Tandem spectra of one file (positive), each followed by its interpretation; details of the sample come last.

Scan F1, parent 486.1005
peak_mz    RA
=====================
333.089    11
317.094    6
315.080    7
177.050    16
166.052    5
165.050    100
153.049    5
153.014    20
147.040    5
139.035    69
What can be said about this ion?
No formula scored well. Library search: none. tR 3.6 min.

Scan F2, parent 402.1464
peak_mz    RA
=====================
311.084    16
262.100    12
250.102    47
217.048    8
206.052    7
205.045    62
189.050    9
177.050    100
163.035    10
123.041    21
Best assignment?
Mass differences fit C3H9NO2 to 311.084. Tentative formulas, best first: C14H25N3NaO9+ 0.10. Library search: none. tR 3.8 min.

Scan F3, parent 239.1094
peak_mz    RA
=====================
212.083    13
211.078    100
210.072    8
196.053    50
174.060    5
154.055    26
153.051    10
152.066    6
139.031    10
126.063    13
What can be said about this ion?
Mass differences fit C2H4 to 211.078. Tentative formulas, best first: C13H19O2S+ 0.17. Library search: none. tR 4.3 min.

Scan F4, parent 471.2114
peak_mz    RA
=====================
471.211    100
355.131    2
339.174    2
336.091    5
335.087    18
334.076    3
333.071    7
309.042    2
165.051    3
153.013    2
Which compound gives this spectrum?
Tentative formulas, best first: C25H31N2O7+ 0.54. The first would be C25H30N2O7 as [M+H]+. Under C25H31N2O7+: fragment formulas: 355.131 C24H19O3+, 335.087 C15H15N2O7+, 333.071 C15H13N2O7+, 165.051 C4H9N2O5+, 153.013 C2H5N2O6+. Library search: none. tR 4.7 min.

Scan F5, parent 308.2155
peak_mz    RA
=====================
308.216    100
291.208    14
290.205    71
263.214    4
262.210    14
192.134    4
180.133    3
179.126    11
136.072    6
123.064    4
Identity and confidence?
Mass differences fit H2O to 290.205, CH2O2 to 262.210. No formula scored well. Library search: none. tR 4.7 min.

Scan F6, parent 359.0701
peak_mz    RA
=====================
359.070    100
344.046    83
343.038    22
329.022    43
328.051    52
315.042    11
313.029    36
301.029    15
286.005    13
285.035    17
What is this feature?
Tentative formulas, best first: C13H15N2O10+ 0.12. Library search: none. tR 5.8 min.

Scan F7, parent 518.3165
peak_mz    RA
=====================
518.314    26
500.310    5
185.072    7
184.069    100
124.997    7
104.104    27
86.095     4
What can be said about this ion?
Ion formula probably C22H48NO12+. The call may need more than this one scan. Much of the strong signal is not assigned to this ion. tR 6.5 min.

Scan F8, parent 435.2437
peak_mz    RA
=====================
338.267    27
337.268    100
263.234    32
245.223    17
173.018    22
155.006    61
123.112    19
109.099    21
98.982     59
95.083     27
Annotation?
No formula scored well. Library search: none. tR 7.1 min.

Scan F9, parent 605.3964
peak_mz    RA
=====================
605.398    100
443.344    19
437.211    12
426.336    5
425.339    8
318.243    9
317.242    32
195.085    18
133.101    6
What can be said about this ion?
Mass differences fit C6H10O5 to 443.344. By mass alone: 133.101 C10H13+. No formula scored well. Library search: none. tR 7.3 min.

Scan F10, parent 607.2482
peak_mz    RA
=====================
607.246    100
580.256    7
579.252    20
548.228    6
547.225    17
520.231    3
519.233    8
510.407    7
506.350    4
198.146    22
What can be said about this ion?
Mass differences fit CO to 579.252, C2H4O2 to 547.225. No formula scored well. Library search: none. tR 8.2 min.

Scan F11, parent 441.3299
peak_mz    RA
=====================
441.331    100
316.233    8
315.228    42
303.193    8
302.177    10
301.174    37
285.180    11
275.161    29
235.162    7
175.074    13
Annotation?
No formula scored well. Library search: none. tR 8.3 min.

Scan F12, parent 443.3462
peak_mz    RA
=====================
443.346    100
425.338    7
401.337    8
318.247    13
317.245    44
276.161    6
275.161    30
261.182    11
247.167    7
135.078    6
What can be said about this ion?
No formula scored well. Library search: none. tR 8.4 min.

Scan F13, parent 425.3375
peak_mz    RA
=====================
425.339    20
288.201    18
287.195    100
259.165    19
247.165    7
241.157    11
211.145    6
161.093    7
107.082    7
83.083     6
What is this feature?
Tentative formulas, best first: C24H45N2O4+ 0.25. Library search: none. tR 8.8 min.

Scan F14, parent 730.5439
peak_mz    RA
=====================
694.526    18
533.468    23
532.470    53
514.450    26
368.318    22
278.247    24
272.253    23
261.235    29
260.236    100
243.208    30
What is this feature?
Probably HexCer 34:2;O4, C40H75NO10, as [M+H]+. tR 8.8 min.
Fragment ions: m/z 243.208 C18H27+ | m/z 260.236 C18H30N+ | m/z 278.247 C18H32NO+ | m/z 532.470 C34H62NO3+ | m/z 533.468 C38H61O+ | m/z 694.526 C40H72NO8+ (loss of 2 H2O)

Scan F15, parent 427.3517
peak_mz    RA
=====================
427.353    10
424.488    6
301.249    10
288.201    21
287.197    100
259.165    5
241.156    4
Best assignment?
Tentative formulas, best first: C24H47N2O4+ 0.69. The first would be C24H46N2O4 as [M+H]+. Under C24H47N2O4+: fragments: 301.249 C16H33N2O3+, 259.165 C12H23N2O4+. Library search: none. tR 8.9 min.

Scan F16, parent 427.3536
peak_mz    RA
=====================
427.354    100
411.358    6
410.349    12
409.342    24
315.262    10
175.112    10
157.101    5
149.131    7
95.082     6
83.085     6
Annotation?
Ion formula probably C29H47O2+. A better scan would help confirm this. tR 9.5 min.

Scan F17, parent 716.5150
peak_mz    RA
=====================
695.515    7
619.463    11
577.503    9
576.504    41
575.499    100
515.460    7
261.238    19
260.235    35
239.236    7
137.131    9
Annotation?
Likely formula C39H74NO8P ([M+H]+, ion C39H75NO8P+). Likely class: Glycerophospholipids. tR 9.6 min.
Fragment ions: m/z 137.131 C10H17+ | m/z 239.236 C16H31O+ | m/z 260.235 C18H30N+ | m/z 515.460 C38H59+ | m/z 575.499 C37H67O4+ | m/z 619.463 C34H68O7P+ (loss of C5H7NO)

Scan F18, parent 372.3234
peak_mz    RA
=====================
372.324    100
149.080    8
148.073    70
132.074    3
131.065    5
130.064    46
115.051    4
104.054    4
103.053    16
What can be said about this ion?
By mass alone: 130.064 C9H8N+, 103.053 C8H7+. No formula scored well. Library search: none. tR 9.6 min.

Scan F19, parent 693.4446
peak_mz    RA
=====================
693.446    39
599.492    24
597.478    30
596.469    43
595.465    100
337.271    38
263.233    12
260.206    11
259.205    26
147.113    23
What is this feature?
Ion formula probably C39H66O8P+. A better scan would help confirm this. tR 9.6 min.
Fragment ions: m/z 259.205 C18H27O+ | m/z 337.271 C21H37O3+ | m/z 595.465 C39H63O4+ (loss of H3PO4) | m/z 693.446 C39H66O8P+ precursor

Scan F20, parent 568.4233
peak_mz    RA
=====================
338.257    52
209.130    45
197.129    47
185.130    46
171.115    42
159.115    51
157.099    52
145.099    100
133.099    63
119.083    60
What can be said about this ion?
No formula scored well. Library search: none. tR 9.7 min.

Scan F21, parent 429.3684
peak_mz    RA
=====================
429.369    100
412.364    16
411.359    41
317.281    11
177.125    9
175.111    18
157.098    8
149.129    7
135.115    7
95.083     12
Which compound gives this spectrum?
Ion formula probably C29H49O2+. A better scan would help confirm this. tR 9.7 min.
Structure candidates for C29H48O2 [M+H]+, most likely first: CCC(CCC(C)C1CCC2C3C(=O)C=C4CC(O)CCC4(C)C3CCC12C)C(C)C: 0.07 | Stigmastane-3,6-dione, CCC(CCC(C)C1CCC2C3CC(=O)C4CC(=O)CCC4(C)C3CCC12C)C(C)C: 0.06 | 1alpha-Hydroxyvitamin D5, C=C1C(=CC=C2CCCC3(C)C2CCC3C(C)CCC(CC)C(C)C)CC(O)CC1O: 0.03 | not listed: 0.84
Fragment ions: m/z 135.115 C10H15+ | m/z 175.111 C12H15O+ | m/z 317.281 C22H37O+ | m/z 411.359 C29H47O+ (loss of H2O) | m/z 429.369 C29H49O2+ precursor

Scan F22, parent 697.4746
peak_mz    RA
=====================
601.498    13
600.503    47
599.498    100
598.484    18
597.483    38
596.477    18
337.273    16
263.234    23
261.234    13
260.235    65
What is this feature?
Likely formula C39H69O8P ([M+H]+, ion C39H70O8P+). Likely class: Glycerophospholipids. tR 9.7 min.
Fragment ions: m/z 337.273 C21H37O3+ | m/z 596.477 C39H64O4+• | m/z 597.483 C39H65O4+ (loss of H5O4P) | m/z 599.498 C39H67O4+ (loss of H3PO4)

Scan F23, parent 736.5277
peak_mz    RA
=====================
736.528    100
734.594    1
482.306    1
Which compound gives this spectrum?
The ion is C40H75NNaO9+. Another ion of the same compound would help confirm this. tR 9.9 min.

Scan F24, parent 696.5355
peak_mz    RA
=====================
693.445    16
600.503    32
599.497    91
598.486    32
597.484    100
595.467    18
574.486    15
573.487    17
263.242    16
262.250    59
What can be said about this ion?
Tentatively the lipid HexCer 34:3;O2 (C40H73NO8, [M+H]+). tR 10.0 min.
Fragment ions: m/z 262.250 C18H32N+ | m/z 573.487 C37H65O4+ | m/z 595.467 C39H63O4+ | m/z 597.484 C39H65O4+ (loss of CH9NO4) | m/z 599.497 C39H67O4+ (loss of CH7NO4)

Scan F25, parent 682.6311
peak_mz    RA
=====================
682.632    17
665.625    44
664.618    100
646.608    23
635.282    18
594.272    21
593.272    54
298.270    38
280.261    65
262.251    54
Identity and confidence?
Likely formula C42H83NO5 ([M+H]+, ion C42H84NO5+). tR 10.0 min.
Fragment ions: m/z 262.251 C18H32N+ | m/z 280.261 C18H34NO+ | m/z 646.608 C42H80NO3+ (loss of 2 H2O) | m/z 664.618 C42H82NO4+ (loss of H2O) | m/z 682.632 C42H84NO5+ precursor

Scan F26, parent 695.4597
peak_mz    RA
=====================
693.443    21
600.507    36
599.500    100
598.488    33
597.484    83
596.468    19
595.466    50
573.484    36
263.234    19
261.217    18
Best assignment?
Likely formula C39H67O8P ([M+H]+, ion C39H68O8P+). A better scan would help confirm this. tR 10.0 min.
Fragment ions: m/z 263.234 C18H31O+ | m/z 573.484 C37H65O4+ | m/z 595.466 C39H63O4+ (loss of H5O4P) | m/z 597.484 C39H65O4+ (loss of H3PO4) | m/z 599.500 C39H67O4+ (loss of HO4P) | m/z 600.507 C39H68O4+•

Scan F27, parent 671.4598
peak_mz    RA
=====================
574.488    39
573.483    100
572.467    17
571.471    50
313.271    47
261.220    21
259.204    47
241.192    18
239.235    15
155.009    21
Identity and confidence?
Probably PA 34:3, C37H67O8P, as [M+H]+. tR 10.1 min.
Fragment ions: m/z 155.009 C3H8O5P+ | m/z 239.235 C16H31O+ | m/z 259.204 C18H27O+ | m/z 261.220 C18H29O+ | m/z 313.271 C19H37O3+ | m/z 571.471 C37H63O4+ (loss of H5O4P) | m/z 573.483 C37H65O4+ (loss of H3PO4)

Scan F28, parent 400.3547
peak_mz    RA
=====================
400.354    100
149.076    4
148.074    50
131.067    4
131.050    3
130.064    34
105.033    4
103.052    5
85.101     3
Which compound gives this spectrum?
Tentative formulas, best first: C27H46NO+ 0.56. The first would be C27H45NO as [M+H]+. Under C27H46NO+: peaks explained: 148.074 C9H10NO+, 130.064 C9H8N+, 105.033 C7H5O+, 85.101 C6H13+. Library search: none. tR 10.1 min.

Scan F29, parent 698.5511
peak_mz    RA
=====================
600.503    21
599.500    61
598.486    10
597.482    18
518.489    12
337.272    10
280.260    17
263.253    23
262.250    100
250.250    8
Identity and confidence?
Tentatively the lipid HexCer 34:2;O2 (C40H75NO8, [M+H]+). tR 10.2 min.
Fragment ions: m/z 250.250 C17H32N+ | m/z 262.250 C18H32N+ | m/z 280.260 C18H34NO+ | m/z 337.272 C21H37O3+ | m/z 518.489 C34H64NO2+ | m/z 597.482 C39H65O4+ | m/z 599.500 C39H67O4+ (loss of CH9NO4)

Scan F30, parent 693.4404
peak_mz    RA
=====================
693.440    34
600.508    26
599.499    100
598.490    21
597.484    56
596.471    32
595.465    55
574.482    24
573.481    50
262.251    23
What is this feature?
Ion formula probably C37H67NaO8P+. tR 10.2 min.
Fragment ions: m/z 573.481 C35H66NaO4+ | m/z 595.465 C37H64NaO4+ (loss of H3PO4) | m/z 596.471 C37H65NaO4+• | m/z 597.484 C37H66NaO4+ (loss of HO4P) | m/z 693.440 C37H67NaO8P+ precursor

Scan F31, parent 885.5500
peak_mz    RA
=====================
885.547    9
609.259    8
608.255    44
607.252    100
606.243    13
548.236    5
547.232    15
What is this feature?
Likely formula C55H72N4O6 ([M+H]+, ion C55H73N4O6+). tR 10.2 min.
Structure candidates for C55H72N4O6 [M+H]+, most likely first: C=CC1=C(C)C2=NC1=CC1=NC(=C(CC)C1=CO)C=c1[nH]c3c(c1C)C(=O)C(C(=O)OC)C=3C1=NC(=C2)C(C)C1CCC(=O)OCC=C(C)CCCC(C)CCCC(C)CCCC(C)C: 0.30 | C=CC1=C(C)C2=NC1=CC1=NC(=CC3=NC4=C(C5=NC(=C2)C(C)C5CCC(=O)OCC=C(C)CCCC(C)CCCC(C)CCCC(C)C)C(O)(C(=O)OC)C(=O)C4=C3C)C(CC)=C1C: 0.07 | C=CC1=C2C=C3N=C(C=c4[nH]c5c(c4C)C(=O)C(C(=O)OC)C=5C4=NC(=CC(=N2)C1=CO)C(C)C4CCC(=O)OCC=C(C)CCCC(C)CCCC(C)CCCC(C)C)C(CC)=C3C: 0.04 | not listed: 0.59
Fragment ions: m/z 547.232 C33H31N4O4+ | m/z 606.243 C35H34N4O6+• | m/z 607.252 C35H35N4O6+ | m/z 885.547 C55H73N4O6+ precursor

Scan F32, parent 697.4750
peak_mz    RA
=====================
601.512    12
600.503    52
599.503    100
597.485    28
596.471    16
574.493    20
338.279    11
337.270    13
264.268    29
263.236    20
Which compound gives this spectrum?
Likely formula C39H69O8P ([M+H]+, ion C39H70O8P+). tR 10.5 min.
Fragment ions: m/z 263.236 C18H31O+ | m/z 337.270 C21H37O3+ | m/z 574.493 C37H66O4+• | m/z 597.485 C39H65O4+ (loss of H5O4P) | m/z 599.503 C39H67O4+ (loss of H3PO4) | m/z 601.512 C39H69O4+ (loss of HO4P)

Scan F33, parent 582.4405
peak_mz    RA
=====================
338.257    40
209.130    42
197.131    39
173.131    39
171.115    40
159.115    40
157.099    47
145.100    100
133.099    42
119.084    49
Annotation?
By mass alone: 173.131 C13H17+, 171.115 C13H15+, 145.100 C11H13+. No formula scored well. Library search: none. tR 10.5 min.

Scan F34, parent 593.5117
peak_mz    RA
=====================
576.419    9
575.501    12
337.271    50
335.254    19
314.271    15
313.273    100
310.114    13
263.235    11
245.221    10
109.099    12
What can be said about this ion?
Ion formula probably C37H69O5+. tR 10.6 min.
Fragment ions: m/z 263.235 C18H31O+ | m/z 313.273 C19H37O3+ | m/z 337.271 C21H37O3+ | m/z 575.501 C37H67O4+ (loss of H2O)

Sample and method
Source given for the study: food fermentation metagenome
Acquired on: maXis
Material: White tea
Method: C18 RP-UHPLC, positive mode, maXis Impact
Food item: Rose Peony
Extract: ethanol
Title: GFOP - Food - Plate6 chocolate tea egg
